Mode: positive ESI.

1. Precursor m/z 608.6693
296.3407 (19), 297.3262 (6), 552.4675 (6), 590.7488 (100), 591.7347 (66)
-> Reads as inorganic or metal-containing ion. A better scan would help confirm this. Elutes at 85.2 min.

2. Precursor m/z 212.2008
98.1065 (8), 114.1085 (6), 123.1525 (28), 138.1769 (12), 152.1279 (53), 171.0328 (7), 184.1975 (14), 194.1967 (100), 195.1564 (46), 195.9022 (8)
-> Ion formula probably C13H26NO+. Much of the strong signal is not assigned to this ion. Elutes at 85.2 min.

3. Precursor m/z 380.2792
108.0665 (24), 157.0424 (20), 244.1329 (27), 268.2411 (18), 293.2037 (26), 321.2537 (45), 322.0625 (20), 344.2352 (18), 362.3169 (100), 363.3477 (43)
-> Ion formula probably C22H38NO4+. Much of the strong signal is not assigned to this ion. Elutes at 85.2 min.

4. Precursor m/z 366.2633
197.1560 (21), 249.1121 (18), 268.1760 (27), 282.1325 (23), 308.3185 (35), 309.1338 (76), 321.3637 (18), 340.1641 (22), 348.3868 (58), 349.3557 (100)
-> Ion formula probably C21H36NO4+. A better scan would help confirm this. Much of the strong signal is not assigned to this ion. Elutes at 85.4 min.

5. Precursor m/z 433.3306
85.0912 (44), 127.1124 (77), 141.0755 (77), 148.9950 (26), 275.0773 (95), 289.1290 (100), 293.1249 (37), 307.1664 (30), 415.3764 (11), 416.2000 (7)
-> Ion formula probably C27H45O4+. Much of the strong signal is not assigned to this ion. Elutes at 85.5 min.

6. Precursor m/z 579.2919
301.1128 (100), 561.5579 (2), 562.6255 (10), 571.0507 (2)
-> Ion formula probably C32H44NaO8+. A better scan would help confirm this. Much of the strong signal is not assigned to this ion. Elutes at 85.5 min.

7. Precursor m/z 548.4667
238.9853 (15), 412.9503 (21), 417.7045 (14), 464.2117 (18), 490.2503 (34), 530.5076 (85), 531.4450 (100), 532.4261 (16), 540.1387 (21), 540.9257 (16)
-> Ion formula probably C34H62NO4+. A better scan would help confirm this. Much of the strong signal is not assigned to this ion. Elutes at 85.6 min.

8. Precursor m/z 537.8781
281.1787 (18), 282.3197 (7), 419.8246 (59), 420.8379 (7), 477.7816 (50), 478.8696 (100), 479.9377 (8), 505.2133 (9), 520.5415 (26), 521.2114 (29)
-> Reads as inorganic or metal-containing ion. A better scan would help confirm this. Elutes at 85.8 min.

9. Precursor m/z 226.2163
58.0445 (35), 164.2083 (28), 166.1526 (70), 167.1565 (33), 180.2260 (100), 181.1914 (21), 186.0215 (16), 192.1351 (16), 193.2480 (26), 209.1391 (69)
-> Ion formula probably C14H28NO+. Another ion of the same compound would help confirm this. Much of the strong signal is not assigned to this ion. Elutes at 85.8 min.

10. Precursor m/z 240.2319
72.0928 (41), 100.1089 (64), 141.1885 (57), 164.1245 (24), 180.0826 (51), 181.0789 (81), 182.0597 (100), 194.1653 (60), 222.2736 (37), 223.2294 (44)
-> Ion formula probably C15H30NO+. Much of the strong signal is not assigned to this ion. Elutes at 86.0 min.

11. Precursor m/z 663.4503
551.3619 (17, C35H52O3P+), 607.4301 (100, C39H60O3P+ loss of C3H4O), 646.8165 (7)
-> Likely Tris(2,4-di-tert-butylphenyl)phosphate, CC(C)(C)c1ccc(OP(=O)(Oc2ccc(C(C)(C)C)cc2C(C)(C)C)Oc2ccc(C(C)(C)C)cc2C(C)(C)C)c(C(C)(C)C)c1 (C42H63O4P, [M+H]+). A better scan would help confirm this. Elutes at 86.0 min.
Ranked candidates for C42H63O4P [M+H]+: Tris(2,4-di-tert-butylphenyl)phosphate, CC(C)(C)c1ccc(OP(=O)(Oc2ccc(C(C)(C)C)cc2C(C)(C)C)Oc2ccc(C(C)(C)C)cc2C(C)(C)C)c(C(C)(C)C)c1 (74%); tris(3,5-ditert-butylphenyl) phosphate, CC(C)(C)c1cc(OP(=O)(Oc2cc(C(C)(C)C)cc(C(C)(C)C)c2)Oc2cc(C(C)(C)C)cc(C(C)(C)C)c2)cc(C(C)(C)C)c1 (4%); other (22%)

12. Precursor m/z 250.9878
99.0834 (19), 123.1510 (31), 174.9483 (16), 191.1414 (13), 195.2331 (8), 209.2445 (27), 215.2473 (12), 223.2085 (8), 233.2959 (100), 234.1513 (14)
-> Reads as inorganic or metal-containing ion. A better scan would help confirm this. Elutes at 86.2 min.

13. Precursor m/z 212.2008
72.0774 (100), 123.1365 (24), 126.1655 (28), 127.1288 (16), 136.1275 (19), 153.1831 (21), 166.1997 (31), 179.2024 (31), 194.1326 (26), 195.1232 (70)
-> Ion formula probably C13H26NO+. Much of the strong signal is not assigned to this ion. Elutes at 86.3 min.

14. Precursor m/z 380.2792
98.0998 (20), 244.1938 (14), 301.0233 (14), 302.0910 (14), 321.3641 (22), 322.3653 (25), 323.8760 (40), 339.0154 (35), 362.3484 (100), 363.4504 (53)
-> Ion formula probably C22H38NO4+. Much of the strong signal is not assigned to this ion. Elutes at 86.3 min.

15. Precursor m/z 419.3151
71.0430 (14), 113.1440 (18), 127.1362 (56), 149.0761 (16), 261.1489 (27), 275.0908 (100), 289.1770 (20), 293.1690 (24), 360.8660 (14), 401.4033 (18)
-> Ion formula probably C26H43O4+. A better scan would help confirm this. Much of the strong signal is not assigned to this ion. Elutes at 86.4 min.

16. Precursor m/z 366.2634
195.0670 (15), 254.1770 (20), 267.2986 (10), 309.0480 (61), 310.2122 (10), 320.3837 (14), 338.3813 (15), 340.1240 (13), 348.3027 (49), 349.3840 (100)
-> Composition C21H36NO4+; not identified further. A better scan would help confirm this. Much of the strong signal is not assigned to this ion. Elutes at 86.5 min.

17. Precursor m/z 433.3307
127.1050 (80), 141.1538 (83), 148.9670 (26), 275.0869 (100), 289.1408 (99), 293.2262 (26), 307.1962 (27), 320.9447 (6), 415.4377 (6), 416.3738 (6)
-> Ion formula probably C27H45O4+. A better scan would help confirm this. Much of the strong signal is not assigned to this ion. Elutes at 86.5 min.

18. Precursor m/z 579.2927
301.1407 (100, C16H22NaO4+), 521.5502 (2), 562.6638 (9), 571.2291 (3)
-> Ion formula probably C32H44NaO8+. Elutes at 86.5 min.

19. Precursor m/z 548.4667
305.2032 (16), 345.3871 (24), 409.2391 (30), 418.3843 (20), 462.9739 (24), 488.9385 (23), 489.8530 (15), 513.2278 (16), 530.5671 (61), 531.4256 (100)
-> Ion formula probably C34H62NO4+. Elutes at 86.6 min.

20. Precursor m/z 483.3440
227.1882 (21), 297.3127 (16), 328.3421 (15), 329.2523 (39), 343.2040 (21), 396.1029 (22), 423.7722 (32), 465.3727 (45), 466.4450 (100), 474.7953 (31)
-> Ion formula probably C29H48NaO4+. A better scan would help confirm this. Elutes at 86.7 min.

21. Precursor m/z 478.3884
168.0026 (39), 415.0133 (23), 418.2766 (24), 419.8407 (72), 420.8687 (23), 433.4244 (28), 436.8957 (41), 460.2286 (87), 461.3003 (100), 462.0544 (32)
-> Ion formula probably C29H52NO4+. A better scan would help confirm this. Much of the strong signal is not assigned to this ion. Elutes at 86.8 min.

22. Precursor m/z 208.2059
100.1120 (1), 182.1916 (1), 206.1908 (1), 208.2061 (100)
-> Composition C14H26N+; not identified further. Elutes at 86.8 min.

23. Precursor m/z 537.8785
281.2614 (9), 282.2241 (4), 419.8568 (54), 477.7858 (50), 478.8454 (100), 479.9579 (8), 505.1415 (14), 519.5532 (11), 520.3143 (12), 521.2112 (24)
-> Reads as inorganic or metal-containing ion. A better scan would help confirm this. Elutes at 86.8 min.

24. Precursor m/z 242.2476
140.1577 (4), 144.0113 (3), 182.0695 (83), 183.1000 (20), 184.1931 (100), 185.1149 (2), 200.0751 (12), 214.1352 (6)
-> Ion formula probably C15H32NO+. A better scan would help confirm this. Much of the strong signal is not assigned to this ion. Elutes at 86.9 min.

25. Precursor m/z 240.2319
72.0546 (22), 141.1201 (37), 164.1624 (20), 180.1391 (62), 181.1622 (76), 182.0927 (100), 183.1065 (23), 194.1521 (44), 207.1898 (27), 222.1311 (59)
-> Ion formula probably C15H30NO+. Much of the strong signal is not assigned to this ion. Elutes at 87.0 min.

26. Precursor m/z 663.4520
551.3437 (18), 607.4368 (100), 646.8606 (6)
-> Composition C42H64O4P+; not identified further. A better scan would help confirm this. Much of the strong signal is not assigned to this ion. Elutes at 87.2 min.

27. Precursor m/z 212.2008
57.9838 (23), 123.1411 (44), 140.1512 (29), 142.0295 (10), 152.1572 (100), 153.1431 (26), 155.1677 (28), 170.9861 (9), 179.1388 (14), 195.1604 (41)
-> Ion formula probably C13H26NO+. Elutes at 87.3 min.

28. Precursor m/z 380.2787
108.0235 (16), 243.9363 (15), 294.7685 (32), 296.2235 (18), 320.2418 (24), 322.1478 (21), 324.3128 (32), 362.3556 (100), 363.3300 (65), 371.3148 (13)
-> Ion formula probably C22H38NO4+. A better scan would help confirm this. Much of the strong signal is not assigned to this ion. Elutes at 87.4 min.

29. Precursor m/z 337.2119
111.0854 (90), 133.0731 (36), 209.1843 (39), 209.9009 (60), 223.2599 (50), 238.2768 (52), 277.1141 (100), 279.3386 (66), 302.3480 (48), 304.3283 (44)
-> Ion formula probably C18H29N2O4+. A better scan would help confirm this. Much of the strong signal is not assigned to this ion. Elutes at 87.4 min.

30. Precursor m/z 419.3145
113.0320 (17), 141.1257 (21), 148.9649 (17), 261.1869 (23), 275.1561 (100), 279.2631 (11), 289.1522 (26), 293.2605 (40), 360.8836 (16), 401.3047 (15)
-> Ion formula probably C26H43O4+. A better scan would help confirm this. Much of the strong signal is not assigned to this ion. Elutes at 87.5 min.

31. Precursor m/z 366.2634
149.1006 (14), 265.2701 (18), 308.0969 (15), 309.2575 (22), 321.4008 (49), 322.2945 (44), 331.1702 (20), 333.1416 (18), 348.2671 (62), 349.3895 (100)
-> Ion formula probably C21H36NO4+. Much of the strong signal is not assigned to this ion. Elutes at 87.6 min.

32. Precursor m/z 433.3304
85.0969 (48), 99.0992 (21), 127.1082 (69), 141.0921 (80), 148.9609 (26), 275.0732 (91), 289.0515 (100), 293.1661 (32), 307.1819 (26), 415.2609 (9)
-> Ion formula probably C27H45O4+. A better scan would help confirm this. Much of the strong signal is not assigned to this ion. Elutes at 87.6 min.

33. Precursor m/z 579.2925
95.0852 (18, C7H11+), 97.1012 (11, C7H13+), 109.1010 (12, C8H13+), 123.1172 (7, C9H15+), 137.1337 (6), 188.8073 (5), 191.1296 (5), 301.1412 (100, C16H22NaO4+), 411.1032 (5, C20H20NaO8+), 494.5931 (5)
-> Ion formula probably C32H44NaO8+. Elutes at 87.6 min.

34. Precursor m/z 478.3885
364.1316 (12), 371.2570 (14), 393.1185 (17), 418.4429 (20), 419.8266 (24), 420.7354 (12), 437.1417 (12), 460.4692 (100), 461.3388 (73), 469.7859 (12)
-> Ion formula probably C29H52NO4+. A better scan would help confirm this. Much of the strong signal is not assigned to this ion. Elutes at 87.8 min.

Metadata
Organism or sample type: Homo sapiens
Mass spectrometer: LTQ Orbitrap Velos
Preparation in this study: MPLEx chloroform/methanol extraction, lipid (organic) phase analysed by LC-MS/MS on LTQ Orbitrap Velos, HSS T3 column, positive mode.
This injection: extract: MPLEx chloroform phase (lipids); time: 48 h; method: lipidomics, positive mode, HSS T3 column, LTQ Orbitrap Velos; treatment: mock infection; material: primary human microvascular endothelial cells
Dataset: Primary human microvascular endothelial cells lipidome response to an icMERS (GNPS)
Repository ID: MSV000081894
